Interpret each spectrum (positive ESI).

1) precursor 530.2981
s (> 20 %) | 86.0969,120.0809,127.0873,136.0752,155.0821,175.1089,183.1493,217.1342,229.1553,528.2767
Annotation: Tentative composition C27H40N5O6+. Observed at 3.8 min.
Structure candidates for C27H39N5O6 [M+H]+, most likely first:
CCC(C)C(NC(=O)C1CCCN1C(=O)C(Cc1ccccc1)NC(=O)C1CCCN1C(=O)CN)C(=O)O (0.06)
CC=C(NC(=O)C(C)N)C(=O)NC(Cc1ccccc1)C(=O)N1CCCC1C(=O)NC(CC(C)C)C(=O)O (in silico) (0.05)
CCC(C)C(NC(=O)C1CCCN1C(=O)CNC(=O)C1CCCN1C(=O)C(N)Cc1ccccc1)C(=O)O (0.05)
CC(C)CC(NC(=O)C1CCCN1C(=O)C(Cc1ccccc1)NC(=O)C1CCCN1C(=O)CN)C(=O)O (0.04)
other (0.80)
Peak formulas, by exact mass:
86.0969 C5H12N+
127.0873 C6H11N2O+
136.0752 C8H10NO+
155.0821 C7H11N2O2+
175.1089 C7H15N2O3+
183.1493 C10H19N2O+
217.1342 C13H17N2O+
229.1553 C11H21N2O3+

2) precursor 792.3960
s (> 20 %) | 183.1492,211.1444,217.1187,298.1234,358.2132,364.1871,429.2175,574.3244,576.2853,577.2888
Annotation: No annotation. Observed at 3.8 min.

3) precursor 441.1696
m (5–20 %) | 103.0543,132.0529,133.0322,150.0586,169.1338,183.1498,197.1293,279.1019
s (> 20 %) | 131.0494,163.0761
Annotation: Candidate ion formulas, none certain: C20H29N2O7S+ (100% of fragment height). If right, neutral C20H28N2O7S, [M+H]+. Under C20H29N2O7S+: main product ions: 197.1293 C10H17N2O2+, 183.1498 C10H19N2O+, 169.1338 C9H17N2O+, 163.0761 C10H11O2+, 150.0586 C5H12NO2S+, 133.0322 C5H9O2S+, 131.0494 C9H7O+, 103.0543 C8H7+. Observed at 3.9 min.

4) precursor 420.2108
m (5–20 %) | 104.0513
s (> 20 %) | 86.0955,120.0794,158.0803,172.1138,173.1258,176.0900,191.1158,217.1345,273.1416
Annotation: Unknown. Observed at 3.5 min.

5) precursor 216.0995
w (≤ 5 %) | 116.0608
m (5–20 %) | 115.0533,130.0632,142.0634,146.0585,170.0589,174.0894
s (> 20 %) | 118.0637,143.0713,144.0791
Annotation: Ion C11H15NNaO2+, likely [M+Na]+ of C11H15NO2; structure open. Observed at 3.4 min.
Peak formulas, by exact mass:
118.0637 C6H9NNa+ (loss of C5H6O2)
130.0632 C7H9NNa+ (loss of C4H6O2)
142.0634 C8H9NNa+ (loss of C3H6O2)
143.0713 C8H10NNa+•
144.0791 C8H11NNa+ (loss of C3H4O2)
146.0585 C7H9NNaO+ (loss of C4H6O)
170.0589 C9H9NNaO+ (loss of C2H6O)
174.0894 C9H13NNaO+ (loss of C2H2O)

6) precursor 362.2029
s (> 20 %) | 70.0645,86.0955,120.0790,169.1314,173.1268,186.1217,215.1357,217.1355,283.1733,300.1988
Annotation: Small ions: 70.0645 C4H8N+. Possible markers: 70.0645 (proline immonium). Observed at 3.5 min.

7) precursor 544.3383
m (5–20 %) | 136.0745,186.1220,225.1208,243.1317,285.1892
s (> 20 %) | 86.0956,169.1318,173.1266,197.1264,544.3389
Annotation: Unassigned. Observed at 3.4 min.

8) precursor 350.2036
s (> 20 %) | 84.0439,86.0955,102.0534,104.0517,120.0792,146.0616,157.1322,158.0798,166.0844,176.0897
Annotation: Small ions: 84.0439 C4H6NO+. Possible markers: 84.0439 (glutamate or glutamine fragment). Observed at 3.4 min.

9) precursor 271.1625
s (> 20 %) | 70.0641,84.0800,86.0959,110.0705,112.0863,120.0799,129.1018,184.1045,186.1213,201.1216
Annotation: Small ions: 86.0959 C5H12N+. Possible markers: 86.0959 (leucine or isoleucine immonium). Observed at 3.3 min.

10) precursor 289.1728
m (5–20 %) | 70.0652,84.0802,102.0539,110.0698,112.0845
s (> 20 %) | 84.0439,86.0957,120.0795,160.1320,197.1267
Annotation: Small ions: 84.0802 C5H10N+, 84.0439 C4H6NO+, 70.0652 C4H8N+. Possible markers: 84.0439 (glutamate or glutamine fragment). Observed at 3.3 min.

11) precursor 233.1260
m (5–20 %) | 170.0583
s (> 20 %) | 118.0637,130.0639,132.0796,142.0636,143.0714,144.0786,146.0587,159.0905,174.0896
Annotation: Tentative composition C11H18N2NaO2+. Another ion of the same compound would help confirm this. Observed at 3.4 min.
Peak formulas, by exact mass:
118.0637 C6H9NNa+
130.0639 C7H9NNa+
132.0796 C7H11NNa+
142.0636 C8H9NNa+ (loss of C3H9NO2)
143.0714 C8H10NNa+•
144.0786 C8H11NNa+ (loss of C3H7NO2)
146.0587 C7H9NNaO+ (loss of C4H9NO)
159.0905 C8H12N2Na+ (loss of C3H6O2)
174.0896 C9H13NNaO+ (loss of C2H5NO)

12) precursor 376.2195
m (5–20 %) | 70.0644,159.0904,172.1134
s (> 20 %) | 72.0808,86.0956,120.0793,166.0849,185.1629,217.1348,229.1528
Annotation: Small ions: 72.0808 C4H10N+. Observed at 3.6 min.

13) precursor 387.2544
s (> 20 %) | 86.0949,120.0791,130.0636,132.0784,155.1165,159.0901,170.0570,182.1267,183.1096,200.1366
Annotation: No confident match or formula. Observed at 3.7 min.

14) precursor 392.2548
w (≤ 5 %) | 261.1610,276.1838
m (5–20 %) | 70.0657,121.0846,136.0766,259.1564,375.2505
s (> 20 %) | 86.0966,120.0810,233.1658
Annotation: [M+H]+ of C21H33N3O4; a weak lead is Phe-Leu-Ile, CCC(C)C(NC(=O)C(CC(C)C)NC(=O)C(N)Cc1ccccc1)C(=O)O or something close to it. Observed at 3.8 min.
Peak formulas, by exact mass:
70.0657 C4H8N+
86.0966 C5H12N+
136.0766 C8H10NO+
233.1658 C14H21N2O+
261.1610 C15H21N2O2+

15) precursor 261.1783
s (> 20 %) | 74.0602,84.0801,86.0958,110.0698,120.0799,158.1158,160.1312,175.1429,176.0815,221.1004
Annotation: Unassigned. Observed at 3.3 min.

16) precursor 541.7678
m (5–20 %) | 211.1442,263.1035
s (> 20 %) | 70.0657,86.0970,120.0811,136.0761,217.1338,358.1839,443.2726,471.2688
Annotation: Small ions: 136.0761 C8H10NO+, 86.0970 C5H12N+, 70.0657 C4H8N+. Possible markers: 136.0761 (tyrosine immonium), 86.0970 (leucine or isoleucine immonium), 70.0657 (proline immonium). Observed at 3.9 min.

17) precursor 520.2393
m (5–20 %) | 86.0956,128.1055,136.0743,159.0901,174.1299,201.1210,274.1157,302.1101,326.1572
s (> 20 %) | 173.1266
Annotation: Ion C24H34N5O8+, likely [M+H]+ of C24H33N5O8; structure open. Observed at 3.7 min.
Peak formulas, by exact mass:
136.0743 C6H8N4+•
274.1157 C9H16N5O5+
302.1101 C10H16N5O6+
326.1572 C11H24N3O8+

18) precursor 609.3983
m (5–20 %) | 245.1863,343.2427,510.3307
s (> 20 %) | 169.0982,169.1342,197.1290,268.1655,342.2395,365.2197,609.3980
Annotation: Small ions: 169.1342 C9H17N2O+. Candidate ion formulas, none certain: C30H53N6O7+ (92% of fragment height). Observed at 3.9 min.

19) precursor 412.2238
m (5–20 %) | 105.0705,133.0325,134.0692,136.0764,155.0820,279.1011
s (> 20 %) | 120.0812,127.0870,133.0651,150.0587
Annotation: Tentative composition C23H30N3O4+. Observed at 3.8 min.
Peak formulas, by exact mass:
105.0705 C8H9+
127.0870 C6H11N2O+
133.0651 C9H9O+
136.0764 C8H10NO+
155.0820 C7H11N2O2+

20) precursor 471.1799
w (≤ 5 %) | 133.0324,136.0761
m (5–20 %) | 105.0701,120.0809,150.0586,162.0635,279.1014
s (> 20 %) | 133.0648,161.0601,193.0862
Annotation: Small ions: 105.0701 C8H9+. Candidate ion formulas, none certain: C21H31N2O8S+ (94% of fragment height). Observed at 3.8 min.

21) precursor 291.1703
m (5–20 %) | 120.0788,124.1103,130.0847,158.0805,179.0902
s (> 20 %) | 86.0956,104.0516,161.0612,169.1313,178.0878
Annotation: Tentative composition C16H23N2O3+. Observed at 3.6 min.

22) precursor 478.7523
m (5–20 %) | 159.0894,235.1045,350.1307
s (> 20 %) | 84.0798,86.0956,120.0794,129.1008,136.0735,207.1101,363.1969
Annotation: No annotation. Observed at 3.6 min.

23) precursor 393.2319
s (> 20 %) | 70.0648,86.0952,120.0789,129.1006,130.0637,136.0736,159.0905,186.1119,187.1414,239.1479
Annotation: Small ions: 70.0648 C4H8N+. Possible markers: 70.0648 (proline immonium). Observed at 3.6 min.

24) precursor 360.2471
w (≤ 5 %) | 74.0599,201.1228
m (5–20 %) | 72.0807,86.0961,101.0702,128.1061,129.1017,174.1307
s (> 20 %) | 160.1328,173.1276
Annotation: Small ions: 86.0961 C5H12N+, 72.0807 C4H10N+. Possible markers: 86.0961 (leucine or isoleucine immonium). Observed at 3.7 min.

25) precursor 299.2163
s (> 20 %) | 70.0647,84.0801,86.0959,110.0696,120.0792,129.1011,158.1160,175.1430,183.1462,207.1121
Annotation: Small ions: 86.0959 C5H12N+, 70.0647 C4H8N+. Possible markers: 86.0959 (leucine or isoleucine immonium), 70.0647 (proline immonium). Observed at 3.5 min.

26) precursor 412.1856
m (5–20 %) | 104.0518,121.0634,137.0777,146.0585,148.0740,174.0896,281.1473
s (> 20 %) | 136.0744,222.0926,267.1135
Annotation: Tentative composition C20H27N3NaO5+. Another ion of the same compound would help confirm this. Observed at 3.4 min.
Peak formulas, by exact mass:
121.0634 C6H10NaO+
136.0744 C6H11NNaO+
146.0585 C7H9NNaO+
148.0740 C7H11NNaO+
174.0896 C9H13NNaO+
222.0926 C15H12NO+
267.1135 C16H15N2O2+
281.1473 C12H22N2NaO4+

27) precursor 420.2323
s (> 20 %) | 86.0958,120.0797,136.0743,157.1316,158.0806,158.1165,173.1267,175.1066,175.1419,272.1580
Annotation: Not annotated. Observed at 3.3 min.

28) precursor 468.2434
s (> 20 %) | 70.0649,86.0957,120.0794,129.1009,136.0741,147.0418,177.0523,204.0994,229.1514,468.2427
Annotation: Small ions: 70.0649 C4H8N+. Possible markers: 70.0649 (proline immonium). Observed at 3.5 min.

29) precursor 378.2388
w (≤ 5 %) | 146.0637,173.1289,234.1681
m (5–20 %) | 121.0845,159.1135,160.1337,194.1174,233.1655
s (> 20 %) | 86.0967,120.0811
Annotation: [M+H]+ of C20H31N3O4; a weak lead is Ile-Phe-Val, CCC(C)C(N)C(=O)NC(Cc1ccccc1)C(=O)NC(C(=O)O)C(C)C or something close to it. Observed at 3.8 min.
Structure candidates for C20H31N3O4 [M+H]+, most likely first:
Ile-Phe-Val, CCC(C)C(N)C(=O)NC(Cc1ccccc1)C(=O)NC(C(=O)O)C(C)C (0.52)
other (0.48)
Peak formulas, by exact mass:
86.0967 C5H12N+
159.1135 C7H15N2O2+
160.1337 C8H18NO2+
194.1174 C11H16NO2+
233.1655 C14H21N2O+

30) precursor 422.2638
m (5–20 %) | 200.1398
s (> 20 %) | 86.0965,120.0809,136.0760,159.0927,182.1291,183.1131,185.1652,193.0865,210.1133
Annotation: Small ions: 136.0760 C8H10NO+, 86.0965 C5H12N+. Possible markers: 136.0760 (tyrosine immonium), 86.0965 (leucine or isoleucine immonium). Observed at 3.8 min.

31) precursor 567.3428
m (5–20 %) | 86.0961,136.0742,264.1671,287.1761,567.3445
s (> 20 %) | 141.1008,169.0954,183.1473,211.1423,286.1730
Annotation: Small ions: 86.0961 C5H12N+. Observed at 3.5 min.

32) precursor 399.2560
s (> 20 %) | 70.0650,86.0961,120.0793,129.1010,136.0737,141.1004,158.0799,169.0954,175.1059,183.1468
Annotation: Small ions: 86.0961 C5H12N+, 70.0650 C4H8N+. Possible markers: 86.0961 (leucine or isoleucine immonium), 70.0650 (proline immonium). Observed at 3.4 min.

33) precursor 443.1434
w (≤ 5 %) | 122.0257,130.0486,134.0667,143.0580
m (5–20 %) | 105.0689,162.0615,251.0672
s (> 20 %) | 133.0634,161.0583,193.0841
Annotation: Unknown. Observed at 3.4 min.

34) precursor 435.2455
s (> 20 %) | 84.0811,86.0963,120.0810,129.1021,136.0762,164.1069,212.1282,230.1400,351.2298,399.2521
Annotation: Small ions: 136.0762 C8H10NO+, 86.0963 C5H12N+, 84.0811 C5H10N+. Possible markers: 136.0762 (tyrosine immonium), 86.0963 (leucine or isoleucine immonium), 84.0811 (lysine or pipecolate immonium). Candidate ion formulas, none certain: C18H35N4O8+ (81% of fragment height). Observed at 3.8 min.

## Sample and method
Source given for the study: food metagenome
Instrument: maXis
Study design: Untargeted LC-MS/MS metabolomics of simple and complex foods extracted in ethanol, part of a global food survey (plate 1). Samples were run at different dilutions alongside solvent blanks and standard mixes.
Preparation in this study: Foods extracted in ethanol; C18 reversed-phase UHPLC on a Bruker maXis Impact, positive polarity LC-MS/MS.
This injection: dose: 1x dilution; extract: ethanol; method: C18 RP-UHPLC, positive mode, maXis Impact; material: food
Title: FOOD Project - Plate 1
Repository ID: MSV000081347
